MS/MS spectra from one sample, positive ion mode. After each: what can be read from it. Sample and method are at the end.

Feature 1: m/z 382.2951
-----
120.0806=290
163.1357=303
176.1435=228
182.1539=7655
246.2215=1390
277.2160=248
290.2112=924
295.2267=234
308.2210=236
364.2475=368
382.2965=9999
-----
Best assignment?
Formula candidates: C22H40NO4+ (score 0.89, explains 84%). Assuming C22H40NO4+: assigned ions: 246.2215 C17H28N+, 182.1539 C11H20NO+. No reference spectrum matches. Eluted at 3.8 min.

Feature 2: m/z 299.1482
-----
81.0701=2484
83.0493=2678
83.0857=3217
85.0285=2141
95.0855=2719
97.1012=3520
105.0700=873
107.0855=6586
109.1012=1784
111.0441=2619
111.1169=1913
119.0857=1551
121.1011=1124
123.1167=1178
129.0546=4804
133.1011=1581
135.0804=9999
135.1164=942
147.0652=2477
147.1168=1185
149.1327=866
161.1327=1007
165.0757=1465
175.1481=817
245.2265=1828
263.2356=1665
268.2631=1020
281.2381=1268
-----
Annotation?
Ion C15H23O6+, likely [M+H]+ of C15H22O6; structure open. Eluted at 4.6 min.
Ranked candidates for C15H22O6 [M+H]+: 0.10 Cc1ccc(C2OCC(O)C(C(O)C(O)CO)O2)cc1C; 0.08 Cc1ccc(C2OC(CO)C(O)C(C(O)CO)O2)cc1C; 0.06 Cc1ccc(C2OCC(O)C(C(O)C(O)CO)O2)c(C)c1; 0.76 not listed
Assigned peaks: 81.0701 C6H9+; 83.0493 C5H7O+; 83.0857 C6H11+; 85.0285 C4H5O2+; 95.0855 C7H11+; 97.1012 C7H13+; 105.0700 C8H9+; 107.0855 C8H11+; 109.1012 C8H13+; 111.0441 C6H7O2+; 111.1169 C8H15+; 119.0857 C9H11+; 121.1011 C9H13+; 123.1167 C9H15+; 129.0546 C6H9O3+; 133.1011 C10H13+; 135.0804 C9H11O+; 135.1164 C10H15+; 147.0652 C6H11O4+; 147.1168 C11H15+; 149.1327 C11H17+; 161.1327 C12H17+; 165.0757 C6H13O5+; 175.1481 C13H19+

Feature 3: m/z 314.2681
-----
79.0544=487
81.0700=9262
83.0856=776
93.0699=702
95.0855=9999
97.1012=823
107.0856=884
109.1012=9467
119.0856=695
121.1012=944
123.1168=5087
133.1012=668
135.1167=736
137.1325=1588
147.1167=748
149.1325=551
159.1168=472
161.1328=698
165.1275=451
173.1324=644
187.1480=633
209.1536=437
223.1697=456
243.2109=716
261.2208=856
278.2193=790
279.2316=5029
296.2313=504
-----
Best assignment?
Tentatively the lipid FA 18:2;O (C18H32O3, [M+NH4]+). Eluted at 5.0 min.
Assigned peaks: 79.0544 C6H7+; 81.0700 C6H9+; 83.0856 C6H11+; 93.0699 C7H9+; 95.0855 C7H11+; 97.1012 C7H13+; 107.0856 C8H11+; 109.1012 C8H13+; 119.0856 C9H11+; 121.1012 C9H13+; 123.1168 C9H15+; 133.1012 C10H13+; 135.1167 C10H15+; 137.1325 C10H17+; 147.1167 C11H15+; 149.1325 C11H17+; 159.1168 C12H15+; 161.1328 C12H17+; 165.1275 C11H17O+; 243.2109 C18H27+; 261.2208 C18H29O+; 279.2316 C18H31O2+

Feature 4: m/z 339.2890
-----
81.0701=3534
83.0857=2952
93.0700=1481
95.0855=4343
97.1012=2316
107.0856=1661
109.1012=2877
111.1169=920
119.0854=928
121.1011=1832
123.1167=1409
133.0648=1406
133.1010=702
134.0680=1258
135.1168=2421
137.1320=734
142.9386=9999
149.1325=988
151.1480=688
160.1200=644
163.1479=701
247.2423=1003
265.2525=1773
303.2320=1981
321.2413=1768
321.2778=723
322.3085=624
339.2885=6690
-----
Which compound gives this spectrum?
Ion formula C21H39O3+; adduct and structure open. Eluted at 5.3 min.
Assigned peaks: 81.0701 C6H9+; 83.0857 C6H11+; 93.0700 C7H9+; 95.0855 C7H11+; 97.1012 C7H13+; 107.0856 C8H11+; 109.1012 C8H13+; 111.1169 C8H15+; 119.0854 C9H11+; 121.1011 C9H13+; 123.1167 C9H15+; 133.0648 C9H9O+; 133.1010 C10H13+; 135.1168 C10H15+; 137.1320 C10H17+; 149.1325 C11H17+; 151.1480 C11H19+; 163.1479 C12H19+; 247.2423 C18H31+; 265.2525 C18H33O+; 321.2778 C21H37O2+; 339.2885 C21H39O3+ precursor

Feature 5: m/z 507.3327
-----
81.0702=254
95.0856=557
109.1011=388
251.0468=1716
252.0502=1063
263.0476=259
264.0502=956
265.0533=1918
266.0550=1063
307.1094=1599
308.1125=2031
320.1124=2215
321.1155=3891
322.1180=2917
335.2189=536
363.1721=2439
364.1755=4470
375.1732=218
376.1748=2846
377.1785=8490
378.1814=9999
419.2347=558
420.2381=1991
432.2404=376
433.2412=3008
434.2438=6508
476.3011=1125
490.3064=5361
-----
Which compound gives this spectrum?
Losses from the precursor: NH3 to 490.3064. Fragments with one fitting formula: 95.0856 C7H11+. Formula: undetermined. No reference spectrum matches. Eluted at 6.2 min.

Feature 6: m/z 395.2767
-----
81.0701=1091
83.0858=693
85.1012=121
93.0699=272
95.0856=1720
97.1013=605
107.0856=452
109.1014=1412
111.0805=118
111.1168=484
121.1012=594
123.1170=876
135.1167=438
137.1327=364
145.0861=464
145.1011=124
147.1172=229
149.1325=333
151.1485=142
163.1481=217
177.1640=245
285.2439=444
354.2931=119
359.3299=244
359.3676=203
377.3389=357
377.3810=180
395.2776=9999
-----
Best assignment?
Best ion formula, uncertain: C21H40NaO5+. This ion alone may not settle the call. Eluted at 6.7 min.
Assigned peaks: 81.0701 C6H9+; 83.0858 C6H11+; 85.1012 C6H13+; 93.0699 C7H9+; 95.0856 C7H11+; 97.1013 C7H13+; 107.0856 C8H11+; 109.1014 C8H13+; 111.0805 C7H11O+; 111.1168 C8H15+; 121.1012 C9H13+; 123.1170 C9H15+; 135.1167 C10H15+; 137.1327 C10H17+; 145.0861 C7H13O3+; 145.1011 C11H13+; 147.1172 C11H15+; 149.1325 C11H17+; 151.1485 C11H19+; 163.1481 C12H19+; 177.1640 C13H21+; 285.2439 C17H33O3+; 395.2776 C21H40NaO5+ precursor

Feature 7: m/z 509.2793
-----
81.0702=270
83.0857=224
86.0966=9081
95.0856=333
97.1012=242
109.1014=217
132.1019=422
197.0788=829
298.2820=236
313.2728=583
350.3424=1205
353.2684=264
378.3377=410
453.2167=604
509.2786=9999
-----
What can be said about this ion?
Fragments with one fitting formula: 86.0966 C5H12N+. Formula candidates: C25H41N4O5S+ (score 0.09, explains 82%). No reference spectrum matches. Eluted at 6.8 min.

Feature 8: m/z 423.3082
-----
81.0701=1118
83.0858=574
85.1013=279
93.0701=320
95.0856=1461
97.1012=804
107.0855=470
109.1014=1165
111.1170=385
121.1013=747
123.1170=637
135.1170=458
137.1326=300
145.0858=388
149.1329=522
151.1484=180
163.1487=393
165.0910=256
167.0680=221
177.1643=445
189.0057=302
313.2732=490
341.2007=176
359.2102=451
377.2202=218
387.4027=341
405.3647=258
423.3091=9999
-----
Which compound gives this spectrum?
Fragments with one fitting formula: 163.1487 C12H19+, 151.1484 C11H19+, 149.1329 C11H17+, 137.1326 C10H17+, 135.1170 C10H15+, 123.1170 C9H15+, 121.1013 C9H13+, 111.1170 C8H15+, 109.1014 C8H13+, 107.0855 C8H11+, 97.1012 C7H13+, 95.0856 C7H11+, 93.0701 C7H9+, 85.1013 C6H13+, 83.0858 C6H11+, 81.0701 C6H9+. Formula candidates: C25H43O5+ (score 0.34, explains 88%). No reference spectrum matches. Eluted at 7.2 min.

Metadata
Organism or sample type: Homo sapiens
MS platform: Q Exactive
Method: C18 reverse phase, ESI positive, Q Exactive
Material: tooth powder
Extract: methanol-water (1:1)
Clinical group: no disease reported
Title: phase2 1000 teeth
Tags: Teeth, Stains
MassIVE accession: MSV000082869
